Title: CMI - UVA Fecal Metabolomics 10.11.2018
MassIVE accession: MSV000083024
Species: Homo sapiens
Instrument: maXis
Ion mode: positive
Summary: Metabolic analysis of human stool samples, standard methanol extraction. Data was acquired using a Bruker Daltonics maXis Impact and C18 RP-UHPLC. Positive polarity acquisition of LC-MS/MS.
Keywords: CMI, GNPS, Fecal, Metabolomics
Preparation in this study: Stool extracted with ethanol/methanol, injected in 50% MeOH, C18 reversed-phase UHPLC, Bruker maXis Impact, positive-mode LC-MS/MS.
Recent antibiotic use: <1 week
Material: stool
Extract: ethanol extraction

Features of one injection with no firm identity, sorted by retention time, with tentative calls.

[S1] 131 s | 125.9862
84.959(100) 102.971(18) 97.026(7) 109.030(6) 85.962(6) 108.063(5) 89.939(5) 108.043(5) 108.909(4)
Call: Probably not a sample metabolite as such: calcium adduct ion, CaC3H4NO2+.

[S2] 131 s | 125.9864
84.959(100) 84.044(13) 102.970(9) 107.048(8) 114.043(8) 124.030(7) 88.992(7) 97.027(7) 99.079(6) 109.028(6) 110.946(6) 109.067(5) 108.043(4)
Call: Probably not a sample metabolite as such: calcium adduct ion, CaC3H4NO2+.

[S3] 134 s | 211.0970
149.060(100)(C9H9O2+ (loss of C2H6O2)) 105.033(57)(C7H5O+ benzoyl) 150.065(20) 84.960(14) 144.966(7) 95.050(6)(C6H7O+) 138.124(6) 151.038(5)(C8H7O3+ (loss of C3H8O)) 97.001(5) 177.030(5) 183.100(5) 201.030(5) 108.983(5) 86.977(4) 193.082(3)
Call: [M+H]+ of C11H14O4, probably 2-(2-Hydroxyethoxy)ethyl benzoate, O=C(OCCOCCO)c1ccccc1. Class: Benzene and substituted derivatives. This scan alone may not settle the call.
Chance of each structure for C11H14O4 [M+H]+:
  2-(2-Hydroxyethoxy)ethyl benzoate, O=C(OCCOCCO)c1ccccc1: 0.77
  not listed: 0.23

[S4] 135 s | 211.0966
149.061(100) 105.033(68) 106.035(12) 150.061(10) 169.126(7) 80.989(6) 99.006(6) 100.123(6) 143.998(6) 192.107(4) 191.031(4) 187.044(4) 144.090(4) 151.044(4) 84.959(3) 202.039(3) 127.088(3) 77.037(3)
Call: Ion formula C11H15O4+; adduct and structure open. This scan alone may not settle the call.

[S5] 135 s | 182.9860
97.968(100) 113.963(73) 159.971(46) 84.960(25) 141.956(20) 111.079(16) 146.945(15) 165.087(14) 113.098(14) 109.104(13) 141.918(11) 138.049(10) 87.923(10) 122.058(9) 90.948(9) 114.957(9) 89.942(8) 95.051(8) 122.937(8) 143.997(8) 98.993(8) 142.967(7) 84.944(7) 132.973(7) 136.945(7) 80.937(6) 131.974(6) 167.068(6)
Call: Likely inorganic or metal-containing ion. This scan alone may not settle the call.

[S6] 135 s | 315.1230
149.060(100)(C9H9O2+) 105.032(17) 150.064(11)
Call: [M+H]+ of C18H18O5, probably Diethylene glycol dibenzoate, O=C(OCCOCCOC(=O)c1ccccc1)c1ccccc1.
Chance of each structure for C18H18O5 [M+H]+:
  Diethylene glycol dibenzoate, O=C(OCCOCCOC(=O)c1ccccc1)c1ccccc1: 0.84
  not listed: 0.16

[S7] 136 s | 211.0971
105.033(100)(C7H5O+ benzoyl) 149.061(65) 150.067(13) 77.036(12) 95.088(9) 211.096(8)(precursor) 200.950(7) 144.960(6) 106.038(6) 83.048(5)(C5H7O+) 139.076(5)(C8H11O2+ (loss of C3H4O2)) 89.058(5) 85.961(5) 173.988(5) 151.180(5) 123.049(4) 186.937(4) 179.066(4) 95.051(4) 175.113(4) 99.003(3) 135.947(3)
Call: [M+H]+ of C11H14O4, probably 2-(2-Hydroxyethoxy)ethyl benzoate, O=C(OCCOCCO)c1ccccc1. Class: Benzene and substituted derivatives. This scan alone may not settle the call.
Chance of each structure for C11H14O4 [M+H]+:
  2-(2-Hydroxyethoxy)ethyl benzoate, O=C(OCCOCCO)c1ccccc1: 0.77
  not listed: 0.23

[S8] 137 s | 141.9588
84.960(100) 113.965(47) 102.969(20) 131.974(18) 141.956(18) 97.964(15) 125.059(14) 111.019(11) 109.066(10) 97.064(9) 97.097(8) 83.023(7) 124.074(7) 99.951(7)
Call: Likely inorganic or metal-containing ion.

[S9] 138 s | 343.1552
163.076(100)(C10H11O2+) 105.033(82)(C7H5O+) 164.082(14)(C10H12O2+•) 233.085(9) 237.041(8) 92.055(6) 140.922(6) 296.065(6) 143.010(6) 145.050(5)(C6H9O4+) 277.021(5) 153.003(5) 254.875(5) 123.053(4) 131.002(4) 164.016(4) 265.097(4) 215.026(4) 305.982(3) 341.265(2) 265.122(2)
Call: [M+H]+ of C20H22O5; a weak lead is Di(propylene glycol) dibenzoate, CC(COCC(C)OC(=O)c1ccccc1)OC(=O)c1ccccc1 or something close to it. This scan alone may not settle the call.
Chance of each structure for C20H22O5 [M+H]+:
  Di(propylene glycol) dibenzoate, CC(COCC(C)OC(=O)c1ccccc1)OC(=O)c1ccccc1: 0.39
  3-(2-benzoyloxypropoxy)propyl benzoate, CC(COCCCOC(=O)c1ccccc1)OC(=O)c1ccccc1: 0.13
  2-(2-benzoyloxypropoxy)propyl benzoate, CC(COC(=O)c1ccccc1)OCC(C)OC(=O)c1ccccc1: 0.08
  not listed: 0.40

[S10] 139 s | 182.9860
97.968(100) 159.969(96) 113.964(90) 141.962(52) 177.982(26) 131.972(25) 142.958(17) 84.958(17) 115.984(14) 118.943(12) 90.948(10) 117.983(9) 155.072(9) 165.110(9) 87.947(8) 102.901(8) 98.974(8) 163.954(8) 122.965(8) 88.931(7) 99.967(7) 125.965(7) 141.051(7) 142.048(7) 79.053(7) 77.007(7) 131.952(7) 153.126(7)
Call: Likely inorganic or metal-containing ion.

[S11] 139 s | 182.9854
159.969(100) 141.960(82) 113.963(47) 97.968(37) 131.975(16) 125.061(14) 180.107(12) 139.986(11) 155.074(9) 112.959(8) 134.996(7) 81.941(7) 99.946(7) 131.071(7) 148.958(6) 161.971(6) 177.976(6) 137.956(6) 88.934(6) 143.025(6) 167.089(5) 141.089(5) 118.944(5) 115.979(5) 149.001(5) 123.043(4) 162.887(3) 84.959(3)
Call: Likely inorganic or metal-containing ion.

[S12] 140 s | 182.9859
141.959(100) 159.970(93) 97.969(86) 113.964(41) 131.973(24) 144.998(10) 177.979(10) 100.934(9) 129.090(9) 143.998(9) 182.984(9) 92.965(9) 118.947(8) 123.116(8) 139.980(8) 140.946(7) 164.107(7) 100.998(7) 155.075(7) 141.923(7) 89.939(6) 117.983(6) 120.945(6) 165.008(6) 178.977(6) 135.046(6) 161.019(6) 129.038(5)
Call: Likely inorganic or metal-containing ion.

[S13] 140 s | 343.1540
163.076(100)(C10H11O2+) 105.033(98)(C7H5O+) 106.037(15) 164.082(13) 317.095(9) 247.085(8) 216.939(7) 153.016(7) 172.992(7) 181.981(7) 229.023(6) 106.016(6) 204.051(6) 151.040(6)(C8H7O3+) 217.055(6) 223.084(6) 341.277(5) 266.006(5) 179.005(4) 228.128(4) 263.935(4)
Call: Likely Di(propylene glycol) dibenzoate, CC(COCC(C)OC(=O)c1ccccc1)OC(=O)c1ccccc1 or a close isomer (C20H22O5, [M+H]+). This scan alone may not settle the call.
Chance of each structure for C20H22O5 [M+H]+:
  Di(propylene glycol) dibenzoate, CC(COCC(C)OC(=O)c1ccccc1)OC(=O)c1ccccc1: 0.37
  2-(2-benzoyloxypropoxy)propyl benzoate, CC(COC(=O)c1ccccc1)OCC(C)OC(=O)c1ccccc1: 0.12
  3-(2-benzoyloxypropoxy)propyl benzoate, CC(COCCCOC(=O)c1ccccc1)OC(=O)c1ccccc1: 0.12
  3-(3-benzoyloxypropoxy)propyl benzoate, O=C(OCCCOCCCOC(=O)c1ccccc1)c1ccccc1: 0.11
  not listed: 0.28

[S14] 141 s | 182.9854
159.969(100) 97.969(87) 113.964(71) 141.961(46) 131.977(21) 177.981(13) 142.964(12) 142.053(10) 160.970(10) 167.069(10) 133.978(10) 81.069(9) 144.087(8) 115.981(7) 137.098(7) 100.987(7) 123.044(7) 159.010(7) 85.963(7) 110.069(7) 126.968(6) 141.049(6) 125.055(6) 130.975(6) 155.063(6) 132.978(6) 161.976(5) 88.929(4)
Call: Likely inorganic or metal-containing ion.

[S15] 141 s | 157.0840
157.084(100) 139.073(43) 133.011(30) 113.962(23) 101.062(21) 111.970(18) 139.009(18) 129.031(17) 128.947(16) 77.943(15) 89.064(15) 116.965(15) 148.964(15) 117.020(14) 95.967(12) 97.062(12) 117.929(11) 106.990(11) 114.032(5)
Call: Neutral losses: H2O to 139.073, C2H4O2 to 97.062.

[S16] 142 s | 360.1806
163.077(100)(C10H11O2+) 105.034(47)(C7H5O+) 106.038(11) 164.076(9) 236.968(9) 242.952(9) 199.149(8)(C15H19+) 331.029(7) 131.000(7) 129.019(6)(C5H5O4+) 234.085(6) 147.046(6) 169.021(6) 333.124(6) 200.959(5) 255.055(5) 302.966(5) 133.016(5) 250.109(5)(C13H16NO4+) 220.972(4) 358.183(4) 341.084(4) 196.020(4) 236.151(4) 324.162(4) 320.875(3) 198.052(3) 210.044(3)
Call: Ion formula C20H26NO5+; adduct and structure open. This scan alone may not settle the call.

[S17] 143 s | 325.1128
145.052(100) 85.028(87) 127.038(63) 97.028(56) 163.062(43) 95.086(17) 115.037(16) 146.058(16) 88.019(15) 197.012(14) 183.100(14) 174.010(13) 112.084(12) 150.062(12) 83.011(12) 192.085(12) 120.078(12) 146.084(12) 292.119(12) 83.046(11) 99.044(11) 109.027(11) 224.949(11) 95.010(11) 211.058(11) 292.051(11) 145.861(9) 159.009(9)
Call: Ion formula C12H21O10+; adduct and structure open. Some main peaks are unassigned, so the spectrum may be mixed.

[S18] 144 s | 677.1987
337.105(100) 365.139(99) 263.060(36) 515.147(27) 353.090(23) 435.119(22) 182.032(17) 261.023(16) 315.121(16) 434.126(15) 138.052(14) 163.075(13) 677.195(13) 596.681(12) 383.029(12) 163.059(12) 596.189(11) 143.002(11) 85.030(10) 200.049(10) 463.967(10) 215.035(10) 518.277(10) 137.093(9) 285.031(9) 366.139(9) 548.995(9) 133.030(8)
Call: Neutral losses: C6H10O5 to 515.147, C12H20O10 to 353.090.

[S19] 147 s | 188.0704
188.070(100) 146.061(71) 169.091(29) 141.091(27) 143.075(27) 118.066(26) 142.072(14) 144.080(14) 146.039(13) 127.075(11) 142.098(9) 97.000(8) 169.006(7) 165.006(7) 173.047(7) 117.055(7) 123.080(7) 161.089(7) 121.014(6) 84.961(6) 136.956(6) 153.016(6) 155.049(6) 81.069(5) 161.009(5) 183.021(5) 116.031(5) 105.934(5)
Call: Ion formula probably C11H10NO2+.
